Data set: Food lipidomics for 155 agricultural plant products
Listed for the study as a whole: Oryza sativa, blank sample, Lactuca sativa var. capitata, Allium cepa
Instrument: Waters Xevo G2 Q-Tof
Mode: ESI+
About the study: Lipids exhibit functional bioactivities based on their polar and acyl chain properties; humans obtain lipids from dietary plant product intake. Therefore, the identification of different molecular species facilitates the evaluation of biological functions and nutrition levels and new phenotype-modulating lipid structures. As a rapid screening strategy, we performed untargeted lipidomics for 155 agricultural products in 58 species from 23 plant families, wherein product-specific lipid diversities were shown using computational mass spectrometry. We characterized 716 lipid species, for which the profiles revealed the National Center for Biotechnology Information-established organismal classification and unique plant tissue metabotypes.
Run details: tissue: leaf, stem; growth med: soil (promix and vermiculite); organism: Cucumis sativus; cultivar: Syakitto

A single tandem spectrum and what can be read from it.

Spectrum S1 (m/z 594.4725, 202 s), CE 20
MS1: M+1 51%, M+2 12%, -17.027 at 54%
{109.0306, 6}
{109.1004, 6} [C8H13+]
{111.1143, 5}
{119.0822, 5}
{121.0991, 13}
{123.1142, 5}
{127.0369, 16}
{135.1223, 6}
{145.0482, 26} [C6H9O4+]
{147.1124, 8}
{149.1340, 20} [C11H17+]
{151.1427, 5}
{161.1309, 13} [C12H17+]
{163.0592, 23} [C6H11O5+]
{163.1469, 16} [C12H19+]
{175.1455, 9}
{189.1606, 7}
{203.1758, 10}
{204.1828, 5}
{215.1794, 10} [C16H23+]
{243.2084, 13} [C18H27+]
{257.2280, 9} [C19H29+]
{261.2516, 6}
{287.2760, 9} [C21H35+]
{315.3071, 9} [C23H39+]
{329.3208, 10} [C24H41+]
{397.3854, 100} [C29H49+]
{398.3826, 49} [C28H48N+]
ID: Composition C35H64NO6+; not identified further. A better scan would help confirm this. Estimated probability 0.95.
